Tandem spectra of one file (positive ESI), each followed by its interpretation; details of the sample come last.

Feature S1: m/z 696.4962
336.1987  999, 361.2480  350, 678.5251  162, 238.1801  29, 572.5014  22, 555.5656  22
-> Ion formula C39H71NO7P+; adduct and structure open. A better scan would help confirm this. tR 3101 s.

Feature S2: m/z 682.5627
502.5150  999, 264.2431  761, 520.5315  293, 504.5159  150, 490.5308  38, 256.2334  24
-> Reads as inorganic or metal-containing ion. tR 3141 s.

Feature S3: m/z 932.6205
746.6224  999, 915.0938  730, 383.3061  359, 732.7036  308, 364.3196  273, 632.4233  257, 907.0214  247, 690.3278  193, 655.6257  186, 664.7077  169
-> Best ion formula, uncertain: C49H91NO13P+. A better scan would help confirm this. Much of the strong signal is not assigned to this ion. tR 3144 s.

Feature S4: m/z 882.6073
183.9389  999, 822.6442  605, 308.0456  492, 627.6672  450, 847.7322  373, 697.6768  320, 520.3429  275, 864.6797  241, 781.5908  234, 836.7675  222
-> Best ion formula, uncertain: C45H89NO13P+. Another ion of the same compound would help confirm this. tR 3139 s.

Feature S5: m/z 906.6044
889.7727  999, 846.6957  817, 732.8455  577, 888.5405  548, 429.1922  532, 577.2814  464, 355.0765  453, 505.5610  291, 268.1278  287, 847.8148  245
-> Best ion formula, uncertain: C47H89NO13P+. Another ion of the same compound would help confirm this. Much of the strong signal is not assigned to this ion. tR 3128 s.

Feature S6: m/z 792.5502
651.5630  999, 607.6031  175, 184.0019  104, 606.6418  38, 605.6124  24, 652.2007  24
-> Best ion formula, uncertain: C45H79NO8P+. A better scan would help confirm this. tR 3259 s.

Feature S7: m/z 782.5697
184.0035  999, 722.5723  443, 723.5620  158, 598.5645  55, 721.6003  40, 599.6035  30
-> Likely the lipid PC 36:4 (C44H80NO8P, [M+H]+). tR 3152 s.

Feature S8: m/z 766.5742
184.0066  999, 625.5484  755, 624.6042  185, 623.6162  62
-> Best ion formula, uncertain: C44H81NO7P+. tR 3171 s.

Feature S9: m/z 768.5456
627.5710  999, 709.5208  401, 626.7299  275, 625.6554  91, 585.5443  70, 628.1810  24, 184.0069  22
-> Best ion formula, uncertain: C43H77NO8P+. Likely class: Glycerophospholipids. What was isolated is the M+2 isotope of that ion. tR 3250 s.

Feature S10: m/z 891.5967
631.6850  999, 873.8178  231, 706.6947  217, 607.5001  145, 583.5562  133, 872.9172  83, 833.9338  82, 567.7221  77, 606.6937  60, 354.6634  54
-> Best ion formula, uncertain: C47H88O13P+. A better scan would help confirm this. Much of the strong signal is not assigned to this ion. tR 3199 s.

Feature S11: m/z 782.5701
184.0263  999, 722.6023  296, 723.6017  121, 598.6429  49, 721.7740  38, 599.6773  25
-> Best ion formula, uncertain: C44H81NO8P+. A better scan would help confirm this. Much of the strong signal is not assigned to this ion. tR 3217 s.

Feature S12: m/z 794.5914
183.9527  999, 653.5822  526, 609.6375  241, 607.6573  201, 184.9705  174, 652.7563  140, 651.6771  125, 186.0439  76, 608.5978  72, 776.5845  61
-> Best ion formula, uncertain: C42H85NO10P+. Much of the strong signal is not assigned to this ion. tR 3192 s.

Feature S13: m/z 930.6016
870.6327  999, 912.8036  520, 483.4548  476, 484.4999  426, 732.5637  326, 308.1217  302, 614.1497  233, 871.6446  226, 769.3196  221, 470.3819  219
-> Best ion formula, uncertain: C47H90NNaO13P+. Another ion of the same compound would help confirm this. tR 3111 s.

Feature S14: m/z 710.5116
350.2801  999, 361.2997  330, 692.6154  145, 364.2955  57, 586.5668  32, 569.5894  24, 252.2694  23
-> Ion formula C40H73NO7P+; adduct and structure open. A better scan would help confirm this. tR 3232 s.

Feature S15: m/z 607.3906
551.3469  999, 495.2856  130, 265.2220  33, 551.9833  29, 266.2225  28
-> Best ion formula, uncertain: C38H56O4P+. A better scan would help confirm this. tR 3255 s.

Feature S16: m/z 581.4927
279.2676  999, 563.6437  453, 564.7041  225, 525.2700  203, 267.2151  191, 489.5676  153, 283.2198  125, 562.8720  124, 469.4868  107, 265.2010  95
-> Best ion formula, uncertain: C39H65O3+. tR 3206 s.

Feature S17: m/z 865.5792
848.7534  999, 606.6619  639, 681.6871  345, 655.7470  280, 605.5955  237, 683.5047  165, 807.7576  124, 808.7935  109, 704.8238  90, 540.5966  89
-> Best ion formula, uncertain: C45H86O13P+. Another ion of the same compound would help confirm this. Much of the strong signal is not assigned to this ion. tR 3150 s.

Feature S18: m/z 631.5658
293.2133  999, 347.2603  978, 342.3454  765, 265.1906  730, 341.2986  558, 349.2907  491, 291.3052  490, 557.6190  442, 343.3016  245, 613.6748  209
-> Best ion formula, uncertain: C41H75O4+. tR 3178 s.

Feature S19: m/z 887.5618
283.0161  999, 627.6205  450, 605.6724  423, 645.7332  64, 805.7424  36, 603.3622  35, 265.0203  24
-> Likely the lipid PI 36:1 (C45H85O13P, [M+Na]+). tR 3177 s.

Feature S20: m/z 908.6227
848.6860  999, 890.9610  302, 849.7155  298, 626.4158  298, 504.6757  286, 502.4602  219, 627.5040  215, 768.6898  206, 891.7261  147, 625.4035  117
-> Best ion formula, uncertain: C47H91NO13P+. Much of the strong signal is not assigned to this ion. tR 3255 s.

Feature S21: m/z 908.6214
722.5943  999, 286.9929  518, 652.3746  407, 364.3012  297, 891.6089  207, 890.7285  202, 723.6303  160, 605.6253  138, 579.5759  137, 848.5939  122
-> Best ion formula, uncertain: C47H91NO13P+. Another ion of the same compound would help confirm this. tR 3191 s.

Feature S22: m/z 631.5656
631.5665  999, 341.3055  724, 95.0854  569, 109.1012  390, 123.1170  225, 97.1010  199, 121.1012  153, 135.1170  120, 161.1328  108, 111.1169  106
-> C41H75O4+; most likely C41H76O5 as [M+H-H2O]+. No structure assigned. Likely class: Glycerolipids. tR 3236 s.

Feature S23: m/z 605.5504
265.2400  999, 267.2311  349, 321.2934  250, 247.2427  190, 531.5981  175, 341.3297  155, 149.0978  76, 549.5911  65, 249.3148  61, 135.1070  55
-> Ion formula C39H73O4+; adduct and structure open. A better scan would help confirm this. tR 3197 s.

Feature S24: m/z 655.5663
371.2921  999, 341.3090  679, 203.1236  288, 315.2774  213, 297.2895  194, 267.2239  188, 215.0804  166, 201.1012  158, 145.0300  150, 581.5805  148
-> Ion formula C43H75O4+; adduct and structure open. A better scan would help confirm this. tR 3138 s.

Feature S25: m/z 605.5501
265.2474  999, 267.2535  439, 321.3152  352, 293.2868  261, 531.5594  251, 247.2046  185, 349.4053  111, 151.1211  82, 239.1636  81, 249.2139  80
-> Best ion formula, uncertain: C39H73O4+. tR 3134 s.

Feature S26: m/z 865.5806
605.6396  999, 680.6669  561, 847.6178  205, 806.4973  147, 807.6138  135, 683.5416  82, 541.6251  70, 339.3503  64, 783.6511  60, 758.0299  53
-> Best ion formula, uncertain: C45H86O13P+. Another ion of the same compound would help confirm this. Much of the strong signal is not assigned to this ion. tR 3182 s.

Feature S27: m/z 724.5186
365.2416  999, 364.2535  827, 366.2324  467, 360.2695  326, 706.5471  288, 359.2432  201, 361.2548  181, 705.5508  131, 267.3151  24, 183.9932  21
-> Best ion formula, uncertain: C41H73NO7P+. What was isolated is the M+2 isotope of that ion. tR 3193 s.

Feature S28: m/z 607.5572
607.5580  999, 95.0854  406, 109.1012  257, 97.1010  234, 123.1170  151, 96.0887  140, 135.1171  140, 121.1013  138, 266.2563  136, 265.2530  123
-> Best ion formula, uncertain: C39H73O4+. tR 3148 s.

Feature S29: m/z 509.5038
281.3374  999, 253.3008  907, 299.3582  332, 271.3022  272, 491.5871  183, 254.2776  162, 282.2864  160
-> Ion formula C32H65N2O2+; adduct and structure open. A better scan would help confirm this. Much of the strong signal is not assigned to this ion. tR 3250 s.

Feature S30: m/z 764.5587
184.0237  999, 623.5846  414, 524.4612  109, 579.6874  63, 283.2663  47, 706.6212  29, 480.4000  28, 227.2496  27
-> Best ion formula, uncertain: C44H79NO7P+. A better scan would help confirm this. tR 3135 s.

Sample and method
Organism: Homo sapiens
Mass spectrometer: LTQ Orbitrap Velos
Time: 18 hours
Treatment: mock infection
Material: Calu-3 2B4 cells
Method: lipidomics, positive mode
Dataset: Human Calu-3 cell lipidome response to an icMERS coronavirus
